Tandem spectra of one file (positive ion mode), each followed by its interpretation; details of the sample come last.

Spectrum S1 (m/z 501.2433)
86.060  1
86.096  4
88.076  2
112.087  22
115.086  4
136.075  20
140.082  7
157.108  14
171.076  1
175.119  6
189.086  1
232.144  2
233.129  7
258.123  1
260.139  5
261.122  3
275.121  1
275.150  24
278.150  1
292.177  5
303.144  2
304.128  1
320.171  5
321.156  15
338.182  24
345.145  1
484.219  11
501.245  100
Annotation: Likely Arg-Tyr-Tyr, NC(N)=NCCCC(N)C(=O)NC(Cc1ccc(O)cc1)C(=O)NC(Cc1ccc(O)cc1)C(=O)O or a close isomer (C24H32N6O6, [M+H]+). Class: Polypeptides. (p = 0.73). It comes off at 0.8 min.
Peak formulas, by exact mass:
- m/z 501.245 C24H33N6O6+ precursor
- m/z 484.219 C24H30N5O6+ loss of NH3
- m/z 345.145 C18H21N2O5+ loss of C6H12N4O
- m/z 338.182 C15H24N5O4+ loss of C9H9NO2
- m/z 321.156 C15H21N4O4+ loss of C9H12N2O2
- m/z 320.171 C15H22N5O3+ loss of C9H11NO3
- m/z 304.128 C15H18N3O4+ loss of C9H15N3O2
- m/z 303.144 C15H19N4O3+ loss of C9H14N2O3
- m/z 292.177 C14H22N5O2+
- m/z 278.150 C14H20N3O3+
- m/z 260.139 C14H18N3O2+
- m/z 258.123 C14H16N3O2+
- m/z 233.129 C13H17N2O2+
- m/z 232.144 C13H18N3O+
- m/z 189.086 C7H13N2O4+
- m/z 175.119 C6H15N4O2+
- m/z 171.076 C7H11N2O3+
- m/z 157.108 C6H13N4O+
- m/z 140.082 C6H10N3O+
- m/z 136.075 C8H10NO+
- m/z 115.086 C5H11N2O+
- m/z 112.087 C5H10N3+
- m/z 88.076 C4H10NO+
- m/z 86.096 C5H12N+
- m/z 86.060 C4H8NO+
Structure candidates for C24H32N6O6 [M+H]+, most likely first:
- 0.73 Arg-Tyr-Tyr, NC(N)=NCCCC(N)C(=O)NC(Cc1ccc(O)cc1)C(=O)NC(Cc1ccc(O)cc1)C(=O)O
- 0.05 Tyr-Arg-Tyr, NC(N)=NCCCC(NC(=O)C(N)Cc1ccc(O)cc1)C(=O)NC(Cc1ccc(O)cc1)C(=O)O
- 0.22 other

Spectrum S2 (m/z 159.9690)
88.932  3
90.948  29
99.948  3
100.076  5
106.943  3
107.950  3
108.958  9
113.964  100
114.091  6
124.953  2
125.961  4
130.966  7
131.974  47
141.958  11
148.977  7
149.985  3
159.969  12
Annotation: Reads as inorganic or metal-containing ion. (p = 0.80). It comes off at 1.0 min.

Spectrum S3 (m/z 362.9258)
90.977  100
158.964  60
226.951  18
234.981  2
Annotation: Reads as inorganic or metal-containing ion. (p = 0.80). It comes off at 0.3 min.

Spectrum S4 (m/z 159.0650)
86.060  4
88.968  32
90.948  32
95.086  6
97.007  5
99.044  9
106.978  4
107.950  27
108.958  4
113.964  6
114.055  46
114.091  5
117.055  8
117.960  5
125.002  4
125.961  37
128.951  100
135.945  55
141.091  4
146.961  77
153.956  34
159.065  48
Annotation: Reads as inorganic or metal-containing ion. (p = 0.80). It comes off at 2.0 min.

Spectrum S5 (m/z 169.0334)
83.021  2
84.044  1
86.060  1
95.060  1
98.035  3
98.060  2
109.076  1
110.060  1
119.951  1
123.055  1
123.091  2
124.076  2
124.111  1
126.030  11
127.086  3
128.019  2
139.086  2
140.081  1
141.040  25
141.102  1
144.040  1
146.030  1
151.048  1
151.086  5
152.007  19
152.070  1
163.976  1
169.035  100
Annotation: Tentatively Uric acid, O=c1[nH]c(=O)c2[nH]c(O)nc2[nH]1 or a related isomer (C5H4N4O3, [M+H]+). (p = 0.66). It comes off at 0.4 min.
Peak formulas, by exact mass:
- m/z 169.035 C5H5N4O3+ precursor
- m/z 141.040 C4H5N4O2+ loss of CO
- m/z 126.030 C4H4N3O2+ loss of HNCO
- m/z 98.035 C3H4N3O+ loss of C2HNO2
Structure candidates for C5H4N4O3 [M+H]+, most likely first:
- 0.21 Uric acid, O=c1[nH]c(=O)c2[nH]c(O)nc2[nH]1
- 0.79 other

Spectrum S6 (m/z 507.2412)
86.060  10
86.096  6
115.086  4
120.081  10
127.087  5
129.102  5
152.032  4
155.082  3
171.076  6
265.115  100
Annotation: Ion C22H36N4NaO8+, likely [2M+Na]+ of C11H18N2O4; structure open. This ion alone may not settle the call. (p = 0.76). It comes off at 1.9 min.
Peak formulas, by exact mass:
- m/z 265.115 C11H18N2NaO4+
- m/z 171.076 C7H11N2O3+
- m/z 129.102 C6H13N2O+
- m/z 127.087 C6H11N2O+
- m/z 120.081 C8H10N+
- m/z 86.096 C5H12N+
- m/z 86.060 C4H8NO+

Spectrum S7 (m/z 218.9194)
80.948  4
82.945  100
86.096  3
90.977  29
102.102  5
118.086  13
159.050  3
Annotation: Best ion formula, uncertain: C3HCl2F3NaO2+. (p = 0.58). It comes off at 0.3 min.
Peak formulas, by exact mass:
- m/z 82.945 CHCl2+ loss of C2F3NaO2
Structure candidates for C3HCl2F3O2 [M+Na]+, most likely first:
- 0.36 dichloromethyl 2,2,2-trifluoroacetate, O=C(OC(Cl)Cl)C(F)(F)F
- 0.64 other

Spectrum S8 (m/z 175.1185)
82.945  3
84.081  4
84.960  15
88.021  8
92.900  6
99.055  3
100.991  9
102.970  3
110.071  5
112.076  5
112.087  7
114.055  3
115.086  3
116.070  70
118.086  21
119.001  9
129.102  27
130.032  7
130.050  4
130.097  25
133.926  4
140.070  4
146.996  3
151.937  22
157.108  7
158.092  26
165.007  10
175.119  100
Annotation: [M+H]+ of C6H14N4O2; best candidate, uncertain: Arginine, NC(N)=NCCCC(N)C(=O)O. (p = 0.59). It comes off at 0.4 min.
Peak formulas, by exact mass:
- m/z 175.119 C6H15N4O2+ precursor
- m/z 158.092 C6H12N3O2+ loss of NH3
- m/z 157.108 C6H13N4O+ loss of H2O
- m/z 130.097 C5H12N3O+ loss of CH3NO
- m/z 118.086 C5H12NO2+ loss of CH3N3
- m/z 116.070 C5H10NO2+ loss of CH5N3
- m/z 115.086 C5H11N2O+ loss of CH4N2O
- m/z 114.055 C5H8NO2+ loss of CH7N3
- m/z 112.087 C5H10N3+ loss of CH5NO2
- m/z 110.071 C5H8N3+ loss of CH7NO2
- m/z 84.081 C5H10N+ loss of CH5N3O2
Structure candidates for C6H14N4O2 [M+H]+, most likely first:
- 0.59 Arginine, NC(N)=NCCCC(N)C(=O)O
- 0.04 2-amino-4-[carbamimidoyl(methyl)amino]butanoic acid, CN(CCC(N)C(=O)O)C(=N)N
- 0.37 other

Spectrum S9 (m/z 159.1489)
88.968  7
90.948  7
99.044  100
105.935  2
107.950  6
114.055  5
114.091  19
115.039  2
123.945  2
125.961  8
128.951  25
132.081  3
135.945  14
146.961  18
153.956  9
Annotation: Best ion formula, uncertain: C8H19N2O+. Some main peaks are unassigned, so the spectrum may be mixed. It comes off at 0.9 min.

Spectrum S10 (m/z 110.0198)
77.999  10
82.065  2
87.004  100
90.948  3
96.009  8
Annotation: Likely magnesium adduct ion: MgC2H4N3O+. (p = 0.92). It comes off at 0.6 min.

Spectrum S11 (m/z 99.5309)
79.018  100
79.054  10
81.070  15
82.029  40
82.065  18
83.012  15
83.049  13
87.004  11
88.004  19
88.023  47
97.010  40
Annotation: Formula: undetermined. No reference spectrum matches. It comes off at 2.1 min.

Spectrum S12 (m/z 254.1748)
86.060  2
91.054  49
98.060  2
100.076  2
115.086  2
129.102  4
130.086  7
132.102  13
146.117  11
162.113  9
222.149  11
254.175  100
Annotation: Ion C14H24NO3+, likely [M+H]+ of C14H23NO3; structure open. Class: Benzene and substituted derivatives. (p = 0.76). It comes off at 1.1 min.
Peak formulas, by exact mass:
- m/z 254.175 C14H24NO3+ precursor
- m/z 222.149 C13H20NO2+ loss of CH4O
- m/z 162.113 C7H16NO3+ loss of C7H8
- m/z 146.117 C7H16NO2+ loss of C7H8O
- m/z 132.102 C6H14NO2+ loss of C8H10O
- m/z 130.086 C6H12NO2+ loss of C8H12O
- m/z 91.054 C7H7+ loss of C7H17NO3

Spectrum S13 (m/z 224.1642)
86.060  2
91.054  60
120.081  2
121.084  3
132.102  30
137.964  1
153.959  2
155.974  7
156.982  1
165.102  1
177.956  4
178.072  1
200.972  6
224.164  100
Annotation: Best ion formula, uncertain: C13H22NO2+. (p = 0.76). It comes off at 0.6 min.
Peak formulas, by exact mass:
- m/z 224.164 C13H22NO2+ precursor
- m/z 132.102 C6H14NO2+ loss of C7H8
- m/z 91.054 C7H7+ loss of C6H15NO2
Structure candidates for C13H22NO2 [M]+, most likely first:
- 0.11 benzyl-ethyl-bis(2-hydroxyethyl)azanium, CC[N+](CCO)(CCO)Cc1ccccc1
- 0.10 benzyl-[2-(2-hydroxyethoxy)ethyl]-dimethylazanium, C[N+](C)(CCOCCO)Cc1ccccc1
- 0.05 C[N+](CCO)(CCCO)Cc1ccccc1 (in silico)
- 0.74 other

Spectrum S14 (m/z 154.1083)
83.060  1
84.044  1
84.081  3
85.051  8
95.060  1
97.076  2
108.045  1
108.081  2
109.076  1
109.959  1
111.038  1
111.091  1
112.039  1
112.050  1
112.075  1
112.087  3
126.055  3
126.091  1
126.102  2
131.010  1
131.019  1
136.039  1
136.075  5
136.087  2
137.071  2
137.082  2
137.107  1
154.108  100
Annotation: Ion C6H12N5+, likely [M+H]+ of C6H11N5; structure open. It comes off at 0.4 min.

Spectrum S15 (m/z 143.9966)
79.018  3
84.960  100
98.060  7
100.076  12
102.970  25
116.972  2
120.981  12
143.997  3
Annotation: Likely calcium adduct ion: CaC3H6NO3+. (p = 0.58). It comes off at 1.7 min.

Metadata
Species: Homo sapiens
Acquired on: Q Exactive
Preparation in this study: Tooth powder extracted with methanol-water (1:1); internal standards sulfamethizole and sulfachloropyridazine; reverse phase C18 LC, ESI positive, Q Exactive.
Material: tooth powder
Method: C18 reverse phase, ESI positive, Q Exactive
Extract: methanol-water (1:1)
Clinical group: no disease reported
Project: phase2 1000 teeth
Repository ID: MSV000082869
